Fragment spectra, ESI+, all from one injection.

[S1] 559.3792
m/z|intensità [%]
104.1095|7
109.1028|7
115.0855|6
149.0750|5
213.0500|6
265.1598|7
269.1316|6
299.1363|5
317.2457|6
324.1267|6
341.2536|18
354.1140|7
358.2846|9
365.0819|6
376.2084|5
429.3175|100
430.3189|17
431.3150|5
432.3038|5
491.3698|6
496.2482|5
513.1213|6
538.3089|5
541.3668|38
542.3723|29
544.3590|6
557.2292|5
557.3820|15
Candidate ion formulas, none certain: C29H55N2O6S+ 0.47. RT = 502 s

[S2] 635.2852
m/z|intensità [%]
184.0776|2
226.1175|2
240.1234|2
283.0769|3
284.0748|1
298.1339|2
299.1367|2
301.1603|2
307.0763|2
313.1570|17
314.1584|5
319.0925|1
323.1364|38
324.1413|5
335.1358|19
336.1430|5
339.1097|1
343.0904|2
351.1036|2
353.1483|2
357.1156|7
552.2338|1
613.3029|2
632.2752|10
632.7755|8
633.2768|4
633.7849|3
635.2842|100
C35H40N4NaO6+; most likely C35H40N4O6 as [M+Na]+. No structure assigned. Likely class: Tetrapyrroles and derivatives. RT = 459 s.
Possible structures for C35H40N4O6 [M+Na]+ (probability): 0.23 C=CC1=C(C)C(=Cc2[nH]c(Cc3[nH]c(C=C4NC(=O)C(C)=C4C=C)c(C)c3CCC(=O)OC)c(CCC(=O)OC)c2C)NC1=O; 0.19 C=CC1=C(C)C(=O)NC1=Cc1[nH]c(Cc2[nH]c(C=C3NC(=O)C(C)=C3C=C)c(C)c2CCC(=O)OC)c(CCC(=O)OC)c1C; 0.06 C=CC1=C(C)C(=O)NC1=Cc1[nH]c(Cc2[nH]c(C=C3NC(=O)C(C)=C3C=C)c(C)c2CC(C)C(=O)O)c(CC(C)C(=O)O)c1C; 0.05 C=CC1=C(C)C(=Cc2[nH]c(Cc3[nH]c(C=C4NC(=O)C(C=C)=C4C)c(C)c3CCC(=O)OC)c(CCC(=O)OC)c2C)NC1=O; 0.47 other
Peak assignments: 357.1156 C23H17O4+; 351.1036 C24H15O3+; 336.1430 C15H23NNaO6+; 301.1603 C22H21O+; 283.0769 C20H11O2+; 240.1234 C12H18NO4+; 226.1175 C8H17N3NaO3+; 184.0776 C12H10NO+

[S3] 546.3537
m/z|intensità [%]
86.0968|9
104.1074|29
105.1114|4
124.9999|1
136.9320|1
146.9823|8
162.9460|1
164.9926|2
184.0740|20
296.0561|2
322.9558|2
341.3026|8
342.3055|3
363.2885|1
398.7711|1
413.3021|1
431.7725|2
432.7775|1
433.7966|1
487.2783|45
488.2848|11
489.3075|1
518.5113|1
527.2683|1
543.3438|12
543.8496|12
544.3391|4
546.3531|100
Ion formula C26H54NNaO7P+; adduct and structure open. RT = 494 s

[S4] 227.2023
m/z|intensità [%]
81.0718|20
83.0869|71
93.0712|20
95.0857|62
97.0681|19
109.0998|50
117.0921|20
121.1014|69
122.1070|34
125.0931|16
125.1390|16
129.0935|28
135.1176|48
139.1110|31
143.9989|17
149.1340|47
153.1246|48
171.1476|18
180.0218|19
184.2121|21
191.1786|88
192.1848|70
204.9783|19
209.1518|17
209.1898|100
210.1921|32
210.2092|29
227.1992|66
Fragments with one fitting formula: 117.0921 C6H13O2+, 95.0857 C7H11+, 83.0869 C6H11+. RT = 495 s

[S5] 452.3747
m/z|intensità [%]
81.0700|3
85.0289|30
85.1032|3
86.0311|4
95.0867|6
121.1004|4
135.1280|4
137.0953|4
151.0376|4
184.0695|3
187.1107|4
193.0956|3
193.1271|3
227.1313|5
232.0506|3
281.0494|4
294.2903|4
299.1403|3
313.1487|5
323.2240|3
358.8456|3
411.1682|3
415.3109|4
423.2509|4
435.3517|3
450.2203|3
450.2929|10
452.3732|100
Tentative composition C27H50NO4+. RT = 490 s

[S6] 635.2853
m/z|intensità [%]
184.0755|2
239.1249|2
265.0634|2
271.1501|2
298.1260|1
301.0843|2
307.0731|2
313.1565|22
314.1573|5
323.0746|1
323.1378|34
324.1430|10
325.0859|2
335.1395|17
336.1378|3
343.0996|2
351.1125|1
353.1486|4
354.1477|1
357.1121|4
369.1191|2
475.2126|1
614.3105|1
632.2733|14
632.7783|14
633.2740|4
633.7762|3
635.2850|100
C35H40N4NaO6+; most likely C35H40N4O6 as [M+Na]+. No structure assigned. Likely class: Tetrapyrroles and derivatives. RT = 460 s.
Possible structures for C35H40N4O6 [M+Na]+ (probability): 0.23 C=CC1=C(C)C(=Cc2[nH]c(Cc3[nH]c(C=C4NC(=O)C(C)=C4C=C)c(C)c3CCC(=O)OC)c(CCC(=O)OC)c2C)NC1=O; 0.19 C=CC1=C(C)C(=O)NC1=Cc1[nH]c(Cc2[nH]c(C=C3NC(=O)C(C)=C3C=C)c(C)c2CCC(=O)OC)c(CCC(=O)OC)c1C; 0.06 C=CC1=C(C)C(=O)NC1=Cc1[nH]c(Cc2[nH]c(C=C3NC(=O)C(C)=C3C=C)c(C)c2CC(C)C(=O)O)c(CC(C)C(=O)O)c1C; 0.05 C=CC1=C(C)C(=Cc2[nH]c(Cc3[nH]c(C=C4NC(=O)C(C=C)=C4C)c(C)c3CCC(=O)OC)c(CCC(=O)OC)c2C)NC1=O; 0.47 other
Peak assignments: 635.2850 C35H40N4NaO6+ (precursor); 271.1501 C21H19+; 239.1249 C8H19N2O6+

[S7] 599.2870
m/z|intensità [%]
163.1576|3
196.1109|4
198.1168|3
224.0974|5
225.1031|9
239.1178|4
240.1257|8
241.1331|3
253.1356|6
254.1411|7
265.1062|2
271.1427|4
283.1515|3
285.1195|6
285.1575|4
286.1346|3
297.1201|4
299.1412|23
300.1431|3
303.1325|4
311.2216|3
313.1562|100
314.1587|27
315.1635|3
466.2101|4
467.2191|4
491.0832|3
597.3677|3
Tentative composition C34H39N4O6+. Likely class: Tetrapyrroles and derivatives. RT = 509 s.
Possible structures for C34H38N4O6 [M+H]+ (probability): 0.06 C=CC1=C(C)C(=O)NC1=Cc1[nH]c(C(C)c2[nH]c(C=C3NC(=O)C(C)=C3C=C)c(C)c2CCC(=O)O)c(CCC(=O)O)c1C; 0.05 C=CC1=C(C)C(=Cc2[nH]c(Cc3[nH]c(C=C4NC(=O)C(C)=C4C=C)c(C)c3CCC(=O)O)c(CCC(=O)OC)c2C)NC1=O; 0.05 CN1CCC23c4c5ccc(O)c4OC2C(=NN=C2CCC4(O)C6Cc7ccc(O)c8c7C4(CCN6C)C2O8)CCC3(O)C1C5; 0.04 COc1cc(-c2ccc(N(C)CCN(C)c3ccc(-c4cc(OC)c(C(C)=O)c(OC)c4)nc3)cn2)cc(OC)c1C(C)=O; 0.80 other
Peak assignments: 313.1562 C18H21N2O3+; 299.1412 C17H19N2O3+; 285.1575 C12H21N4O4+; 285.1195 C11H17N4O5+; 254.1411 C13H20NO4+; 253.1356 C16H17N2O+; 240.1257 C12H18NO4+; 225.1031 C14H13N2O+

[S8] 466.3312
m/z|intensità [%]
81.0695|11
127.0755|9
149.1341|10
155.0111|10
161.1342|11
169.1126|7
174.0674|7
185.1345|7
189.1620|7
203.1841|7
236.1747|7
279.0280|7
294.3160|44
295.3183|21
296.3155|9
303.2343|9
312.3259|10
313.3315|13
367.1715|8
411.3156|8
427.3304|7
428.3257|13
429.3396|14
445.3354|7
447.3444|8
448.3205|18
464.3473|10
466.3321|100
Tentative composition C23H49NO6P+. RT = 504 s

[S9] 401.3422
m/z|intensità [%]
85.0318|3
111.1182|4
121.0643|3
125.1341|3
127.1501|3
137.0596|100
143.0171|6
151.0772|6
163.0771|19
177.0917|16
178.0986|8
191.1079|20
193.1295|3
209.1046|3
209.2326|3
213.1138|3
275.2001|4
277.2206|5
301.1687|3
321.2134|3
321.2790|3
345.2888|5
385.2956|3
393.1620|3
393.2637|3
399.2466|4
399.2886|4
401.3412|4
C27H45O2+; most likely C27H44O2 as [M+H]+. No structure assigned. A better scan would help confirm this. RT = 485 s.
Possible structures for C27H44O2 [M+H]+ (probability): 0.13 2,8-dimethyl-2-(4,8,12-trimethyltridecyl)chromen-6-ol, Cc1cc(O)cc2c1OC(C)(CCCC(C)CCCC(C)CCCC(C)C)C=C2; 0.12 CC(=CCCC1(C)CCc2cc(O)cc(C)c2O1)CCCC(C)CCCC(C)C; 0.11 CC(=CCCC(C)CCCC1(C)CCc2cc(O)cc(C)c2O1)CCCC(C)C; 0.05 CC(C)=CCCC(C)CCCC(C)CCCC1(C)CCc2cc(O)cc(C)c2O1; 0.59 other
Peak assignments: 401.3412 C27H45O2+ (precursor); 191.1079 C12H15O2+; 177.0917 C11H13O2+; 163.0771 C10H11O2+; 137.0596 C8H9O2+; 111.1182 C8H15+

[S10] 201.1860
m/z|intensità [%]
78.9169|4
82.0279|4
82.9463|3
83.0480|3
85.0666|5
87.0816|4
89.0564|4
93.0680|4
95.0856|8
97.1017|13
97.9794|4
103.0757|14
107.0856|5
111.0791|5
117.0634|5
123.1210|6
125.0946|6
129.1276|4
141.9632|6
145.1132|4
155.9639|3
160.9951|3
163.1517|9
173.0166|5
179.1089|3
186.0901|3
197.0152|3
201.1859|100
Ion formula C12H25O2+; adduct and structure open. RT = 471 s

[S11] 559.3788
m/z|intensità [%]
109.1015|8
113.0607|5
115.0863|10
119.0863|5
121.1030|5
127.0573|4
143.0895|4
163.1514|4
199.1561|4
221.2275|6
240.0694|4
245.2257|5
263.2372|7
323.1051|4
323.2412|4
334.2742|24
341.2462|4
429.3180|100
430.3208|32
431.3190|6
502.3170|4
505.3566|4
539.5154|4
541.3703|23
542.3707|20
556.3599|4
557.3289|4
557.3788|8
Mass differences fit H2O to 541.3703. Candidate ion formulas, none certain: C29H55N2O6S+ 0.67. The first would be C29H54N2O6S as [M+H]+. If C29H55N2O6S+: fragments: 541.3703 C29H53N2O5S+, 505.3566 C27H53O6S+, 341.2462 C18H33N2O4+, 334.2742 C21H36NO2+, 323.2412 C20H35OS+, 263.2372 C18H31O+, 240.0694 C11H14NO3S+, 221.2275 C16H29+, 143.0895 C8H15S+, 119.0863 C9H11+, 115.0863 C5H11N2O+, 113.0607 C6H9O2+, 109.1015 C8H13+. RT = 499 s

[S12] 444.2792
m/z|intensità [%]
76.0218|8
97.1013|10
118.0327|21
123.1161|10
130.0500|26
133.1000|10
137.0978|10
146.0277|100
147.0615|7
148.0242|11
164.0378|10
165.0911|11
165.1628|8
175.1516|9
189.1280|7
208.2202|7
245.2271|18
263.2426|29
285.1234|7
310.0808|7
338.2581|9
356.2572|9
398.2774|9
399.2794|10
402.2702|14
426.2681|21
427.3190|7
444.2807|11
Tentative composition C23H42NO5S+. RT = 500 s.
Peak assignments: 444.2807 C23H42NO5S+ (precursor); 426.2681 C23H40NO4S+ (loss of H2O); 402.2702 C21H40NO4S+ (loss of C2H2O); 245.2271 C18H29+; 189.1280 C13H17O+; 175.1516 C10H23S+; 165.0911 C10H13O2+; 164.0378 C5H10NO3S+; 148.0242 C4H6NO5+; 146.0277 C5H8NO2S+; 130.0500 C5H8NO3+; 118.0327 C4H8NOS+; 97.1013 C7H13+; 76.0218 C2H6NS+

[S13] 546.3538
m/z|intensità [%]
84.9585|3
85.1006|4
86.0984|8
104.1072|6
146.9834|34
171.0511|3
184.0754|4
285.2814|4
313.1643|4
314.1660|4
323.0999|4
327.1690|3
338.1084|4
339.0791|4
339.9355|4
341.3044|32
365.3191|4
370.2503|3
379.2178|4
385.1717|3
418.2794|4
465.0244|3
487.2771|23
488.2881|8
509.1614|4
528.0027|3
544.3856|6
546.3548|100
C26H54NNaO7P+; most likely C26H54NO7P as [M+Na]+. No structure assigned. RT = 483 s

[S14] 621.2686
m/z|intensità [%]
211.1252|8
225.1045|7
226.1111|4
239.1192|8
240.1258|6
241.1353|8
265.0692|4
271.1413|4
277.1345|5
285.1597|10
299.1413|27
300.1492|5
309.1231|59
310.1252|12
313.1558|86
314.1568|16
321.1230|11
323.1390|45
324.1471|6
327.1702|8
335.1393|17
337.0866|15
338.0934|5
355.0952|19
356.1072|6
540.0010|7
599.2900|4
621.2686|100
C34H38N4NaO6+; most likely C34H38N4O6 as [M+Na]+. No structure assigned. Another ion of the same compound would help confirm this. RT = 478 s.
Peak assignments: 621.2686 C34H38N4NaO6+ (precursor); 356.1072 C24H15NNaO+; 277.1345 C18H17N2O+; 271.1413 C11H19N4O4+; 241.1353 C15H17N2O+; 239.1192 C15H15N2O+; 225.1045 C14H13N2O+; 211.1252 C14H15N2+

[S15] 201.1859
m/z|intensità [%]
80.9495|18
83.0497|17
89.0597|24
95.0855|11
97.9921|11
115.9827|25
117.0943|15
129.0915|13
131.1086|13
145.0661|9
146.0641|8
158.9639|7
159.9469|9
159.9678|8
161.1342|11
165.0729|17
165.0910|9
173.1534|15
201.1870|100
Tentative composition C12H25O2+. RT = 474 s

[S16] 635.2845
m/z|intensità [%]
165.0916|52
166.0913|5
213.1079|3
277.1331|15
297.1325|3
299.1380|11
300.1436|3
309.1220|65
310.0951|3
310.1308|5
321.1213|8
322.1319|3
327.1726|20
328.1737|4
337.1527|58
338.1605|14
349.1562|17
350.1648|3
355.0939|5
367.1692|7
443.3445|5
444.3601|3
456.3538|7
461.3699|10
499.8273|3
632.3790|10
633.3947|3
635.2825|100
Tentative composition C35H40N4NaO6+. Another ion of the same compound would help confirm this. RT = 502 s.
Peak assignments: 635.2825 C35H40N4NaO6+ (precursor); 310.1308 C15H20NO6+; 310.0951 C18H13N3NaO+; 213.1079 C6H17N2O6+; 165.0916 C10H13O2+

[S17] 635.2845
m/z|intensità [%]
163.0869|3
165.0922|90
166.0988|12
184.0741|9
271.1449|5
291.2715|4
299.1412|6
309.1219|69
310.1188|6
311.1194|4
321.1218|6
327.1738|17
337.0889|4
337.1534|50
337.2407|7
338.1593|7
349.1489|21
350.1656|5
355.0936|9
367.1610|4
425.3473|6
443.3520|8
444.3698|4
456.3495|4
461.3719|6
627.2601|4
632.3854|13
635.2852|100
Tentative composition C35H40N4NaO6+. Another ion of the same compound would help confirm this. RT = 501 s.
Peak assignments: 635.2852 C35H40N4NaO6+ (precursor); 349.1489 C14H22N4NaO5+; 337.0889 C23H13O3+; 311.1194 C21H15N2O+; 271.1449 C16H19N2O2+; 184.0741 C10H11NNaO+; 166.0988 C8H12N3O+; 165.0922 C10H13O2+

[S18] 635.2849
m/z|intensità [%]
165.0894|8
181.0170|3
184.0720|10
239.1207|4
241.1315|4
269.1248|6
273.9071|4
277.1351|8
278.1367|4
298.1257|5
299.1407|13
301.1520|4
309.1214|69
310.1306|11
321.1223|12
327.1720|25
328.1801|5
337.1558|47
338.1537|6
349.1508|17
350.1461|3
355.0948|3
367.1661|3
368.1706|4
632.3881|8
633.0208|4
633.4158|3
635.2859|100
Tentative composition C35H40N4NaO6+. Another ion of the same compound would help confirm this. RT = 503 s.
Peak assignments: 635.2859 C35H40N4NaO6+ (precursor); 328.1801 C20H23N3Na+; 310.1306 C15H20NO6+; 277.1351 C18H17N2O+; 184.0720 C7H10N3O3+; 165.0894 C8H14NaO2+

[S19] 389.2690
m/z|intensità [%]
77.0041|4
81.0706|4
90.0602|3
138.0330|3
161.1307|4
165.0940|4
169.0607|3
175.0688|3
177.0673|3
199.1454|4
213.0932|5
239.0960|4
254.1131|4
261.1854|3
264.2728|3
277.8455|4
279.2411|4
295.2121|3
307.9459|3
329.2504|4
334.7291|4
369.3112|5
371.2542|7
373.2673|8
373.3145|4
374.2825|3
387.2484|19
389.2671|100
Tentative composition C22H38NaO4+. Another ion of the same compound would help confirm this. RT = 506 s

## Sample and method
Species: Homo sapiens
MS platform: maXis 4G
Preparation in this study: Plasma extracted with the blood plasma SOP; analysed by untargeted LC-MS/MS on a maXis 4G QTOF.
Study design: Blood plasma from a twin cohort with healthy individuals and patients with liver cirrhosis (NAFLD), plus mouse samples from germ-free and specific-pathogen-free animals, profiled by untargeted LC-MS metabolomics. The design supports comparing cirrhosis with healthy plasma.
Clinical group: liver cirrhosis
Material: blood plasma
Title: Nobel twin study blood plasma
Keywords: blood, serum, twins, NAFLD, Cirrhosis
